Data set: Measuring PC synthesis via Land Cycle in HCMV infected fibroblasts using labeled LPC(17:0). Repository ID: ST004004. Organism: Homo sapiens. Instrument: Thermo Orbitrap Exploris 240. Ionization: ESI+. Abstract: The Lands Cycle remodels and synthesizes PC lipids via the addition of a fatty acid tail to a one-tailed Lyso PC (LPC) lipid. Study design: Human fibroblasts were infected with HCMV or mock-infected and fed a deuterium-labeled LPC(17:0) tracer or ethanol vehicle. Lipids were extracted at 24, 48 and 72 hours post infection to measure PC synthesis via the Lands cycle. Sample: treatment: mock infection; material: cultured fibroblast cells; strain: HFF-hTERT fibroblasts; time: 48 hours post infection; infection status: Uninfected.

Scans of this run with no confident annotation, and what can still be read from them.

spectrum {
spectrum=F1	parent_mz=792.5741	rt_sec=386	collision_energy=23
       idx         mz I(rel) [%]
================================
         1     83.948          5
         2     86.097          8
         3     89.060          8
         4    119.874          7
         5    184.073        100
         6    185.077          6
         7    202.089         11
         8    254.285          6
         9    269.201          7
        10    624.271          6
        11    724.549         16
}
Ion C42H83NO10P+, likely [M+H]+ of C42H82NO10P; structure open. Class: Glycerophospholipids.
Peak formulas, by exact mass: 86.097 = C5H12N+; 184.073 = C5H15NO4P+; 254.285 = C17H36N+; 724.549 = C38H79NO9P+ (loss of C4H4O)

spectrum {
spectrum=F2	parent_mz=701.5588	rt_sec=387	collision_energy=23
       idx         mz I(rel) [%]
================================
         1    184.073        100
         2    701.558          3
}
Probably SM 34:2;O2, C39H77N2O6P, as [M+H]+. A better scan would help confirm this.
Peak formulas, by exact mass: 184.073 = C5H15NO4P+; 701.558 = C39H78N2O6P+ (precursor)

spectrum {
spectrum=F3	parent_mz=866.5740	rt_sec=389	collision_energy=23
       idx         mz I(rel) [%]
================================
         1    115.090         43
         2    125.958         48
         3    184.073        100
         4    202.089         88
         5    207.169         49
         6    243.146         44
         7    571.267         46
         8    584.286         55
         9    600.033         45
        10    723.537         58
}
Tentative composition C44H85NO13P+. This ion alone may not settle the call.

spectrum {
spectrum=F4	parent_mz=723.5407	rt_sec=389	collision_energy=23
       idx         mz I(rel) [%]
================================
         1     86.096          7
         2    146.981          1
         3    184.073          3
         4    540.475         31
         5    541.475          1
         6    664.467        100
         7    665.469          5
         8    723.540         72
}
Tentatively the lipid SM 34:2;O2 (C39H77N2O6P, [M+Na]+).
Peak formulas, by exact mass: 86.096 = C5H12N+; 540.475 = C34H63NNaO2+ (loss of C5H14NO4P); 664.467 = C36H68NNaO6P+ (loss of C3H9N); 723.540 = C39H77N2NaO6P+ (precursor)

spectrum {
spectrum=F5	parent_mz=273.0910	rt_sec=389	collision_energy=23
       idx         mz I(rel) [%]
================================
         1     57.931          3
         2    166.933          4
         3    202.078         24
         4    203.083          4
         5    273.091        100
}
Tentative composition C19H13O2+.
Peak formulas, by exact mass: 202.078 = C16H10+•; 273.091 = C19H13O2+ (precursor)

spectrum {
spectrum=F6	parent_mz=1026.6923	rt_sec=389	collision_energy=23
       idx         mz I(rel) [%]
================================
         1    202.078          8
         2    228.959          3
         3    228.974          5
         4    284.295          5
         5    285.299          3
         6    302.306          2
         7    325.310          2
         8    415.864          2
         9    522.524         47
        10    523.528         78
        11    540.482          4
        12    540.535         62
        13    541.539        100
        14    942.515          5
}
Tentative composition C52H100NO18+. Much of the strong signal is not assigned to this ion.

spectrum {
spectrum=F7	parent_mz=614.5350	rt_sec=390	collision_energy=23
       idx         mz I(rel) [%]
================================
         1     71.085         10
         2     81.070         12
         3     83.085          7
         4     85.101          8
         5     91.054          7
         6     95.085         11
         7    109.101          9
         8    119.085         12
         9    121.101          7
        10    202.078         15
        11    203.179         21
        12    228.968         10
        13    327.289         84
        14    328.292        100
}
Ion formula C36H72NO6+; adduct and structure open. Class: Glycerolipids. A better scan would help confirm this.
Peak formulas, by exact mass: 71.085 = C5H11+; 81.070 = C6H9+; 83.085 = C6H11+; 85.101 = C6H13+; 91.054 = C7H7+; 95.085 = C7H11+; 109.101 = C8H13+; 119.085 = C9H11+; 121.101 = C9H13+; 203.179 = C15H23+; 327.289 = C20H39O3+

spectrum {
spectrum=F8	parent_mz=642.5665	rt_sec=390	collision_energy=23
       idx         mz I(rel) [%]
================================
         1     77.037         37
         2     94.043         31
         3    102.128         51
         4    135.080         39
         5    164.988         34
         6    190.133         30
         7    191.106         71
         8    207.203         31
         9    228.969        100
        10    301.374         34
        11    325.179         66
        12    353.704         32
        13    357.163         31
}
Tentative composition C38H76NO6+. A better scan would help confirm this.
